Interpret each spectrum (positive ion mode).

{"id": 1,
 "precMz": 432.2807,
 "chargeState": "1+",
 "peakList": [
  {"mz": 87.0441, "RelativeIntensity": 5, "assignment": "C4H7O2+"},
  {"mz": 89.0598, "RelativeIntensity": 100, "assignment": "C4H9O2+"},
  {"mz": 90.0631, "RelativeIntensity": 5},
  {"mz": 133.0860, "RelativeIntensity": 69, "assignment": "C6H13O3+"},
  {"mz": 134.0894, "RelativeIntensity": 5},
  {"mz": 177.1123, "RelativeIntensity": 21, "assignment": "C8H17O4+"},
  {"mz": 415.2541, "RelativeIntensity": 22, "assignment": "C18H39O10+"},
  {"mz": 416.2572, "RelativeIntensity": 6}
]}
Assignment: Likely Nonaethylene glycol, OCCOCCOCCOCCOCCOCCOCCOCCOCCO (C18H38O10, [M+NH4]+). Likely class: Organooxygen compounds. Eluted at 2.8 min.
Candidates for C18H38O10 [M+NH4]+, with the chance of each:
Nonaethylene glycol, OCCOCCOCCOCCOCCOCCOCCOCCOCCO 0.88
other 0.12

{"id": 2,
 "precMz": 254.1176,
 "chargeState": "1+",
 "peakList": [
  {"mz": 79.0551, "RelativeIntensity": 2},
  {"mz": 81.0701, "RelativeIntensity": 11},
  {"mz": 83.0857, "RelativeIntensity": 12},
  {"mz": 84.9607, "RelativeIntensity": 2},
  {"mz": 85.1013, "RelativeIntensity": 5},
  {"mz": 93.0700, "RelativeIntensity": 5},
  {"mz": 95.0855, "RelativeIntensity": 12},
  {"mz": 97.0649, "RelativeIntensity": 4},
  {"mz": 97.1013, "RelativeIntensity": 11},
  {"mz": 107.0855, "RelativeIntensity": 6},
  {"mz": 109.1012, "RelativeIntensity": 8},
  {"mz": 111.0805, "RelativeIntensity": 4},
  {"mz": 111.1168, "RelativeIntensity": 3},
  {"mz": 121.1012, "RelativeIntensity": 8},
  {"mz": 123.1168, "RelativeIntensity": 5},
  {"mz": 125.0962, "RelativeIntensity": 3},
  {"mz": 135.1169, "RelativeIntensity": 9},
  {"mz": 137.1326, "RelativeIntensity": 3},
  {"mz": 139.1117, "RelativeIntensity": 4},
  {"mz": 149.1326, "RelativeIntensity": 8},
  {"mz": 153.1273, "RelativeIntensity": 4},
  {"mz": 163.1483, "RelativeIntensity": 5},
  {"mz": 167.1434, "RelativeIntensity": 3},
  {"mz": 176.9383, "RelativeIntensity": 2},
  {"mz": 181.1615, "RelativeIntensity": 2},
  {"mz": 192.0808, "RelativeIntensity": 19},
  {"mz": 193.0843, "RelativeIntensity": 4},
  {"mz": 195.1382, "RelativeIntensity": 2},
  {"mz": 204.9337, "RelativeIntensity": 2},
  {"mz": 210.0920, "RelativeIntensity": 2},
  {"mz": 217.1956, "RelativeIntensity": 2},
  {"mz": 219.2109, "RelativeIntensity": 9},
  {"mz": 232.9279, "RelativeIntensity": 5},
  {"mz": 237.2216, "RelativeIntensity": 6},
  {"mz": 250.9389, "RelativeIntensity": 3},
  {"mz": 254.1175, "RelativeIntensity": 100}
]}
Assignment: Best ion formula, uncertain: C16H16NO2+. Eluted at 2.8 min.

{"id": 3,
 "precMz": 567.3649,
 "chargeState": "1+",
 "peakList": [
  {"mz": 81.0706, "RelativeIntensity": 5, "assignment": "C6H9+"},
  {"mz": 84.0810, "RelativeIntensity": 12, "assignment": "C5H10N+"},
  {"mz": 123.1169, "RelativeIntensity": 14},
  {"mz": 145.0496, "RelativeIntensity": 11, "assignment": "C6H9O4+"},
  {"mz": 166.1614, "RelativeIntensity": 6},
  {"mz": 202.1074, "RelativeIntensity": 99, "assignment": "C9H16NO4+"},
  {"mz": 203.1106, "RelativeIntensity": 9},
  {"mz": 228.1266, "RelativeIntensity": 8},
  {"mz": 284.1897, "RelativeIntensity": 5},
  {"mz": 324.2167, "RelativeIntensity": 9, "assignment": "C18H30NO4+"},
  {"mz": 485.2853, "RelativeIntensity": 36, "assignment": "C24H41N2O8+"},
  {"mz": 486.2910, "RelativeIntensity": 13},
  {"mz": 567.3645, "RelativeIntensity": 100, "assignment": "C30H51N2O8+ precursor"}
]}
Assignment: C30H51N2O8+; most likely C30H50N2O8 as [M+H]+. No structure assigned. Eluted at 2.9 min.

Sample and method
Listed for the study as a whole: Homo sapiens, Propionibacterium acnes
Instrument: Q Exactive
Preparation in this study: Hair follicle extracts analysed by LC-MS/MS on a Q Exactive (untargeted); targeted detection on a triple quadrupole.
Study design: Hair follicle extracts were analysed to detect propimycin, a cyclic peptide potentially produced by Propionibacterium acnes in skin pores. Untargeted LC-MS was combined with targeted analysis. Samples include patient follicle extracts, colony samples, blanks and standards.
This injection: material: hair follicle extract
Study: hair follicles propimycin detection
Keywords: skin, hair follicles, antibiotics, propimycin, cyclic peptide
